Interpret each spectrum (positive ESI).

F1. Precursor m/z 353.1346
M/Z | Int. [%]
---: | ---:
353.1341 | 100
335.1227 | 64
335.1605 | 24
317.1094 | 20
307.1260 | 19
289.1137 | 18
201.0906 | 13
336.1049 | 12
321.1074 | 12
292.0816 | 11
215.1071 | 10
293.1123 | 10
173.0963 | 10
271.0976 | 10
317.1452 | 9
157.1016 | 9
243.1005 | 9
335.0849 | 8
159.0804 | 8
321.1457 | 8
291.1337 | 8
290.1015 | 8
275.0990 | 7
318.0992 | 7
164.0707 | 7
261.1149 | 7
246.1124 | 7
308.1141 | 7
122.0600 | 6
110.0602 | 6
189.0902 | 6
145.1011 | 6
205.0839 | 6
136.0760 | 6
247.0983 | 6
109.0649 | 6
Tentative composition C16H21N2O7+. RT 174 s.

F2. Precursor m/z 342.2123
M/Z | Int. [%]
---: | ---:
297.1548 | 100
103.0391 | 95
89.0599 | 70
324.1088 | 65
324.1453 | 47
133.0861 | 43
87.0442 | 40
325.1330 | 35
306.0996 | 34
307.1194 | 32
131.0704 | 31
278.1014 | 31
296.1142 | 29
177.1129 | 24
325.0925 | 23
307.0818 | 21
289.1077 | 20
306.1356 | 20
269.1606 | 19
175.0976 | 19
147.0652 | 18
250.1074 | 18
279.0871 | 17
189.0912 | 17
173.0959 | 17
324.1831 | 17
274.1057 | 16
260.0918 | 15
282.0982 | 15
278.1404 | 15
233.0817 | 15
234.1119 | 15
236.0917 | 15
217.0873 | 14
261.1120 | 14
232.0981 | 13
C14H32NO8+; most likely C14H28O8 as [M+NH4]+. No structure assigned. RT 173 s.

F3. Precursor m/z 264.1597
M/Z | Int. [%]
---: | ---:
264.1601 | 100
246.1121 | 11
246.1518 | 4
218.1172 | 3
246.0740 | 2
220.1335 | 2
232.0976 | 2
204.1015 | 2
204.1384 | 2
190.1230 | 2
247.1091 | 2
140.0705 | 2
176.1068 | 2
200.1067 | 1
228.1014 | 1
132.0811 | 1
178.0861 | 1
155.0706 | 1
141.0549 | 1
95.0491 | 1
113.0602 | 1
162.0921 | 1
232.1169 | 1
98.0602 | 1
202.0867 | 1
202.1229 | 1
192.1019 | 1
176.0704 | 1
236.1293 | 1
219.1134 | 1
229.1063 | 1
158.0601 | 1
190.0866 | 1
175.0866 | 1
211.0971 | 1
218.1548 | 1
Tentative composition C15H22NO3+. This scan alone may not settle the call. RT 161 s.
Peak assignments: 264.1601 C15H22NO3+ (precursor); 236.1293 C13H18NO3+ loss of C2H4; 220.1335 C13H18NO2+ loss of C2H4O; 218.1548 C14H20NO+ loss of CH2O2; 218.1172 C13H16NO2+ loss of C2H6O; 204.1384 C13H18NO+ loss of C2H4O2; 204.1015 C12H14NO2+ loss of C3H8O; 202.1229 C13H16NO+ loss of C2H6O2; 202.0867 C12H12NO2+ loss of C3H10O; 200.1067 C13H14NO+ loss of C2H8O2; 192.1019 C11H14NO2+ loss of C4H8O; 190.1230 C12H16NO+ loss of C3H6O2; 190.0866 C11H12NO2+ loss of C4H10O; 178.0861 C10H12NO2+ loss of C5H10O; 176.1068 C11H14NO+ loss of C4H8O2; 176.0704 C10H10NO2+ loss of C5H12O; 162.0921 C10H12NO+ loss of C5H10O2; 155.0706 C8H11O3+ loss of C7H11N; 141.0549 C7H9O3+ loss of C8H13N; 140.0705 C7H10NO2+ loss of C8H12O; 132.0811 C9H10N+ loss of C6H12O3; 113.0602 C6H9O2+ loss of C9H13NO; 98.0602 C5H8NO+ loss of C10H14O2; 95.0491 C6H7O+ loss of C9H15NO2

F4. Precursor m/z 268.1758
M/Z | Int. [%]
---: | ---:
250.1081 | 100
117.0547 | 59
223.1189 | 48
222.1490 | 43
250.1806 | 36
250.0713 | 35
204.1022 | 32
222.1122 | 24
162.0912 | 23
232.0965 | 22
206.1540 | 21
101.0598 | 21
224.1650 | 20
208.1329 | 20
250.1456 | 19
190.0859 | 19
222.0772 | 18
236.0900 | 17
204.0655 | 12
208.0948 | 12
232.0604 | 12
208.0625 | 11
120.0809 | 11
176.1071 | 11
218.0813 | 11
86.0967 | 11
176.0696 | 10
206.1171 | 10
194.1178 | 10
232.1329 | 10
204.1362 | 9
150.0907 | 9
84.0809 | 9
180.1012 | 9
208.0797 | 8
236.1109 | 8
The ion is C11H26NO6+. This scan alone may not settle the call. RT 163 s.

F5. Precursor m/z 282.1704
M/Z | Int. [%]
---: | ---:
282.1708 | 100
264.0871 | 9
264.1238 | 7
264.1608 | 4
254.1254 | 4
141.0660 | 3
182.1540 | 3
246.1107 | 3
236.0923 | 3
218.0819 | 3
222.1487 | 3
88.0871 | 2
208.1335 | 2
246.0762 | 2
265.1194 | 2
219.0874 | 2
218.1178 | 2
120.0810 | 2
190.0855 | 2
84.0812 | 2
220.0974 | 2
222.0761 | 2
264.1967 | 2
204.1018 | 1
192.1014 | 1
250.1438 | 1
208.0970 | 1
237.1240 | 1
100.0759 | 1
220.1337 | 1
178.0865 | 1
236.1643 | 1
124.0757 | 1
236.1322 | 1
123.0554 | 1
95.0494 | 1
C15H24NO4+; most likely C15H23NO4 as [M+H]+. No structure assigned. RT 162 s.

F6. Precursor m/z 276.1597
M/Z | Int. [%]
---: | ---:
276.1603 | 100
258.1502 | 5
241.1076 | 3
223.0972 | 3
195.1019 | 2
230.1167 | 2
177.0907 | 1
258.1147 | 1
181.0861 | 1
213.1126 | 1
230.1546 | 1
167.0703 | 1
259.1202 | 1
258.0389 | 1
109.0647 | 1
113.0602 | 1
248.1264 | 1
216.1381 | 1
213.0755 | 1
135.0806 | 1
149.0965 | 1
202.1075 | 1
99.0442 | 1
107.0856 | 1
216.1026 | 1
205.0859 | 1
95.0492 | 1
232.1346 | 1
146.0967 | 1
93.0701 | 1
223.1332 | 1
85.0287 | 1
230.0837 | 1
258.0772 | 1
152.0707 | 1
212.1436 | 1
Tentative composition C16H22NO3+. RT 185 s.
Peak assignments: 276.1603 C16H22NO3+ (precursor); 258.1502 C16H20NO2+ loss of H2O; 230.1546 C15H20NO+ loss of CH2O2; 223.1332 C13H19O3+ loss of C3H3N; 216.1381 C14H18NO+ loss of C2H4O2; 216.1026 C13H14NO2+ loss of C3H8O; 212.1436 C15H18N+ loss of CH2O2 + H2O; 205.0859 C12H13O3+ loss of C4H9N; 195.1019 C11H15O3+ loss of C5H7N; 181.0861 C10H13O3+ loss of C6H9N; 177.0907 C11H13O2+ loss of C5H9NO; 167.0703 C9H11O3+ loss of C7H11N; 152.0707 C8H10NO2+ loss of C8H12O; 149.0965 C10H13O+ loss of C6H9NO2; 146.0967 C10H12N+ loss of C6H10O3; 135.0806 C9H11O+ loss of C7H11NO2; 113.0602 C6H9O2+ loss of C10H13NO; 109.0647 C7H9O+ loss of C9H13NO2; 107.0856 C8H11+ loss of C8H11NO3; 99.0442 C5H7O2+ loss of C11H15NO; 95.0492 C6H7O+ loss of C10H15NO2; 93.0701 C7H9+ loss of C9H13NO3; 85.0287 C4H5O2+ loss of C12H17NO

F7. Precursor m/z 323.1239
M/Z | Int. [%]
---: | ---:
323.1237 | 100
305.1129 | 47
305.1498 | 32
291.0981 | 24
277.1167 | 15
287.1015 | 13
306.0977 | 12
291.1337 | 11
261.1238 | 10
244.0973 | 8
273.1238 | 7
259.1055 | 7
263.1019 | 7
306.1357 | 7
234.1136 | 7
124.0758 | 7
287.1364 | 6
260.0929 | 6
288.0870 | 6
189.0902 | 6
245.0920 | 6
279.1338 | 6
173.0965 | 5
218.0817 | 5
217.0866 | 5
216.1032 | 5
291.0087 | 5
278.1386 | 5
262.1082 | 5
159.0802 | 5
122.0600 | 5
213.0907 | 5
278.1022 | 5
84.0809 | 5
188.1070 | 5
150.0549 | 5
Tentative composition C15H19N2O6+. RT 173 s.
Peak assignments: 323.1237 C15H19N2O6+ (precursor); 306.0977 C15H16NO6+ loss of NH3; 305.1129 C15H17N2O5+ loss of H2O; 291.0981 C14H15N2O5+ loss of CH4O; 288.0870 C15H14NO5+ loss of H2O + NH3; 279.1338 C14H19N2O4+ loss of CO2; 278.1022 C14H16NO5+ loss of CH3NO; 262.1082 C14H16NO4+ loss of CH3NO2; 261.1238 C14H17N2O3+ loss of CH2O3; 260.0929 C14H14NO4+ loss of CH5NO2; 259.1055 C11H17NO6+•; 245.0920 C13H13N2O3+ loss of C2H6O3; 244.0973 C14H14NO3+ loss of CH5NO3; 234.1136 C13H16NO3+ loss of C2H3NO3; 218.0817 C12H12NO3+ loss of C3H7NO3; 217.0866 C13H13O3+ loss of C2H6N2O3; 216.1032 C13H14NO2+ loss of C2H5NO4; 213.0907 C14H13O2+ loss of CH6N2O4; 188.1070 C12H14NO+ loss of C3H5NO5; 173.0965 C12H13O+ loss of C3H6N2O5; 159.0802 C11H11O+ loss of C4H8N2O5; 150.0549 C8H8NO2+ loss of C7H11NO4; 124.0758 C7H10NO+ loss of C8H9NO5; 122.0600 C7H8NO+; 84.0809 C5H10N+

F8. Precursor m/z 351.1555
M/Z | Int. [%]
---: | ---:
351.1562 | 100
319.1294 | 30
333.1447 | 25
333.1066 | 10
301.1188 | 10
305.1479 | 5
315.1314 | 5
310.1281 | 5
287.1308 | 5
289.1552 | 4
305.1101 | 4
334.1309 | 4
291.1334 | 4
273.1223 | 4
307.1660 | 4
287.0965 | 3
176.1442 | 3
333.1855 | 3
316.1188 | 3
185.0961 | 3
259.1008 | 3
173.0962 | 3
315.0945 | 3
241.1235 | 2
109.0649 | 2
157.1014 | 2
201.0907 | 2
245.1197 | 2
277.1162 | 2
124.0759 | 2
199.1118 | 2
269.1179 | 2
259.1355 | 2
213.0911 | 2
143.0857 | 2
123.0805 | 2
Tentative composition C17H23N2O6+. RT 181 s.
Peak assignments: 351.1562 C17H23N2O6+ (precursor); 333.1447 C17H21N2O5+ loss of H2O; 319.1294 C16H19N2O5+ loss of CH4O; 316.1188 C17H18NO5+ loss of H2O + NH3; 310.1281 C15H20NO6+ loss of C2H3N; 307.1660 C16H23N2O4+ loss of CO2; 301.1188 C16H17N2O4+ loss of CH6O2; 291.1334 C15H19N2O4+ loss of C2H4O2; 289.1552 C16H21N2O3+ loss of CH2O3; 241.1235 C16H17O2+ loss of CH6N2O4; 213.0911 C14H13O2+ loss of C3H10N2O4; 201.0907 C13H13O2+ loss of C4H10N2O4; 199.1118 C14H15O+ loss of C3H8N2O5; 185.0961 C13H13O+ loss of C4H10N2O5; 176.1442 C12H18N+ loss of C5H5NO6; 173.0962 C12H13O+ loss of C5H10N2O5; 157.1014 C12H13+ loss of C5H10N2O6; 143.0857 C11H11+; 124.0759 C7H10NO+; 123.0805 C8H11O+; 109.0649 C7H9O+

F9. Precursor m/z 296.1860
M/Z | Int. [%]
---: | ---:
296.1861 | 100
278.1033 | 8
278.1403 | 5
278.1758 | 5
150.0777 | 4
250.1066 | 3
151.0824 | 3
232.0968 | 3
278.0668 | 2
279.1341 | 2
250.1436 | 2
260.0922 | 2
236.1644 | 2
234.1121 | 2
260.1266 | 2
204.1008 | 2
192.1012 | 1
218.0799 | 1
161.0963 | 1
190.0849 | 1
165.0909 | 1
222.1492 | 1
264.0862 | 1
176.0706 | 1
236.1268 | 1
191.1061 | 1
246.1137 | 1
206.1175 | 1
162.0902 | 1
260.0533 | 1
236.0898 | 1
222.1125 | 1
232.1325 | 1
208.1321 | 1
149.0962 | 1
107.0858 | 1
Tentative composition C16H26NO4+. RT 180 s.

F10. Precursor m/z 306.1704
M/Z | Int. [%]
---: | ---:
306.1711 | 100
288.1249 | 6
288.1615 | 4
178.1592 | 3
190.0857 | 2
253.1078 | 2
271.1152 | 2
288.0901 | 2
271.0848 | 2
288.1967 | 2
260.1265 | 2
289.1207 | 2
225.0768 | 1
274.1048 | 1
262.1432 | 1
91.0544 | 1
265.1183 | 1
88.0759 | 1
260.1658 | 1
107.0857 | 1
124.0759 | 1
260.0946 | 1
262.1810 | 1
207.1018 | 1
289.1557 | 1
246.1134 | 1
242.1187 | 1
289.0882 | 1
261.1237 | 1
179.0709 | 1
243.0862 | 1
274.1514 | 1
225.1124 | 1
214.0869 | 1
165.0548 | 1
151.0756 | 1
Tentative composition C17H24NO4+. RT 188 s.

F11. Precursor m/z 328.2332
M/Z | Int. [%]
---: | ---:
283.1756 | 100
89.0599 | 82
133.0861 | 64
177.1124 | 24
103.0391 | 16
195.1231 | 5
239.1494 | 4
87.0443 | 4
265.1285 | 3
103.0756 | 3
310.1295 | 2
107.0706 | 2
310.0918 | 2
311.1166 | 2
[M+NH4]+ of C14H30O7; best candidate, uncertain: CCOCCOCCOCCOCCOCCOCCO. Likely class: Organooxygen compounds. RT 176 s.
Ranked candidates for C14H30O7 [M+NH4]+: CCOCCOCCOCCOCCOCCOCCO 62%; other 38%
Peak assignments: 283.1756 C12H27O7+ loss of C2H7N; 239.1494 C10H23O6+ loss of C4H11NO; 195.1231 C8H19O5+ loss of C6H15NO2; 177.1124 C8H17O4+ loss of C6H17NO3; 133.0861 C6H13O3+ loss of C8H21NO4; 103.0391 C4H7O3+; 89.0599 C4H9O2+; 87.0443 C4H7O2+

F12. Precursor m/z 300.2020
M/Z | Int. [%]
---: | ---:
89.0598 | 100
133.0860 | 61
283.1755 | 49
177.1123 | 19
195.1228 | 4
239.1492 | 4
[M+NH4]+ of C12H26O7, probably Hexaethylene glycol, OCCOCCOCCOCCOCCOCCO. Likely class: Organooxygen compounds. RT 169 s.
Ranked candidates for C12H26O7 [M+NH4]+: Hexaethylene glycol, OCCOCCOCCOCCOCCOCCO 77%; other 23%
Peak assignments: 283.1755 C12H27O7+ loss of NH3; 133.0860 C6H13O3+ (*CCOCCOCCO); 89.0598 C4H9O2+ (*CCOCCO)

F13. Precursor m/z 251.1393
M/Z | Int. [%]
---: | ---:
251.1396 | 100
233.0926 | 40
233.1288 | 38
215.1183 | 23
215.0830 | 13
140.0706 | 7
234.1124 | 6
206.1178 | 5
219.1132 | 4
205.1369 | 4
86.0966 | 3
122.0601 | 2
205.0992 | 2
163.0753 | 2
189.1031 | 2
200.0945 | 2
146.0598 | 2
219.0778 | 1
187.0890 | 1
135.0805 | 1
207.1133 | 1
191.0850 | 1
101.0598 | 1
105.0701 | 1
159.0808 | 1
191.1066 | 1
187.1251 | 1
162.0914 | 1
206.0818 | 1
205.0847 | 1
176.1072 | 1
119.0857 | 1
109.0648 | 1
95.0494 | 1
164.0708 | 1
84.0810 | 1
C13H19N2O3+; most likely C13H18N2O3 as [M+H]+. No structure assigned. RT 171 s.
Peak assignments: 251.1396 C13H19N2O3+ (precursor); 234.1124 C13H16NO3+ loss of NH3; 233.1288 C13H17N2O2+ loss of H2O; 219.1132 C12H15N2O2+ loss of CH4O; 215.1183 C13H15N2O+ loss of 2 H2O; 206.1178 C12H16NO2+ loss of CH3NO; 189.1031 C11H13N2O+ loss of C2H6O2; 163.0753 C10H11O2+ loss of C3H8N2O; 146.0598 C9H8NO+ loss of C4H11NO2; 140.0706 C7H10NO2+ loss of C6H9NO; 122.0601 C7H8NO+ loss of C6H11NO2; 86.0966 C5H12N+ loss of C8H7NO3

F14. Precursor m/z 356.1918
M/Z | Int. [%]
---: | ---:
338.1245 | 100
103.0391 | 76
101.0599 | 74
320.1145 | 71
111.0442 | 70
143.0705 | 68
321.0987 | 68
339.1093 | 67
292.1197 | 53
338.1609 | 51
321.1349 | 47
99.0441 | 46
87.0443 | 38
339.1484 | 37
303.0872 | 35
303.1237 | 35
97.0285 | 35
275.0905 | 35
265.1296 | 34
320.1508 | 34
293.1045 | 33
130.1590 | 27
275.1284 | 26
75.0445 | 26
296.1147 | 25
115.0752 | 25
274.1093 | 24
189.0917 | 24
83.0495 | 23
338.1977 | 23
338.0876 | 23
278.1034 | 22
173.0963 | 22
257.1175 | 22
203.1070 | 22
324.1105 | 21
Tentative composition C14H30NO9+. This scan alone may not settle the call. Much of the strong signal is not assigned to this ion. RT 185 s.

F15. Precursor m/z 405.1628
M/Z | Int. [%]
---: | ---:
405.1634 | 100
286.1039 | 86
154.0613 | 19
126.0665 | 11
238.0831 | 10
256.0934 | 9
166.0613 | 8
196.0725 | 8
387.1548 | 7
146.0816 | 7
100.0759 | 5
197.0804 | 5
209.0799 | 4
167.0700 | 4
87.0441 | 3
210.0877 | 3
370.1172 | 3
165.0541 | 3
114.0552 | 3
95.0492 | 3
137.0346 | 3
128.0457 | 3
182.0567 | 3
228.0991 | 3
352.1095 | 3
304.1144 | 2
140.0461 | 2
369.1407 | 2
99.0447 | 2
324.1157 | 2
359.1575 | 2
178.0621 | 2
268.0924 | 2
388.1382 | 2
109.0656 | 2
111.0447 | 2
By mass alone: 154.0613 C6H8N3O2+, 146.0816 C6H12NO3+, 126.0665 C5H8N3O+, 100.0759 C5H10NO+. Tentative formulas, best first: C15H25N4O9+ (score 0.25, explains 81%). RT 184 s.

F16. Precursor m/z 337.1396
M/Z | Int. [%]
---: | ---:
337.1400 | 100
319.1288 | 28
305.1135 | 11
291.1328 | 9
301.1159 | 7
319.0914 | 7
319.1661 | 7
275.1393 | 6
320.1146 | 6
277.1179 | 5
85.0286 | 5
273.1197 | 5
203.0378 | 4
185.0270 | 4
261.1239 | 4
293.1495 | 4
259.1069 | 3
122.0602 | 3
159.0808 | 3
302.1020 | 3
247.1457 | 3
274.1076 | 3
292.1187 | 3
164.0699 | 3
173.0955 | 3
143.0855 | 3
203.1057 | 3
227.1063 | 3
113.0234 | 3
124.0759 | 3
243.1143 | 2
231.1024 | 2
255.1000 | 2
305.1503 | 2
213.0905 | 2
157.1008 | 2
Tentative composition C16H21N2O6+. RT 177 s.
Peak assignments: 337.1400 C16H21N2O6+ (precursor); 319.1288 C16H19N2O5+ loss of H2O; 305.1135 C15H17N2O5+ loss of CH4O; 302.1020 C16H16NO5+ loss of H2O + NH3; 293.1495 C15H21N2O4+ loss of CO2; 292.1187 C15H18NO5+ loss of CH3NO; 277.1179 C14H17N2O4+ loss of C2H4O2; 275.1393 C15H19N2O3+ loss of CH2O3; 274.1076 C15H16NO4+ loss of CH5NO2; 261.1239 C14H17N2O3+ loss of C2H4O3; 231.1024 C14H15O3+ loss of C2H6N2O3; 227.1063 C15H15O2+ loss of CH6N2O4; 213.0905 C14H13O2+ loss of C2H8N2O4; 173.0955 C12H13O+ loss of C4H8N2O5; 164.0699 C9H10NO2+ loss of C7H11NO4; 159.0808 C11H11O+ loss of C5H10N2O5; 157.1008 C12H13+ loss of C4H8N2O6; 143.0855 C11H11+ loss of C5H10N2O6; 124.0759 C7H10NO+; 122.0602 C7H8NO+; 113.0234 C5H5O3+; 85.0286 C4H5O2+

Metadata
Source given for the study: environmental samples
Mass spectrometer: Q Exactive
Sample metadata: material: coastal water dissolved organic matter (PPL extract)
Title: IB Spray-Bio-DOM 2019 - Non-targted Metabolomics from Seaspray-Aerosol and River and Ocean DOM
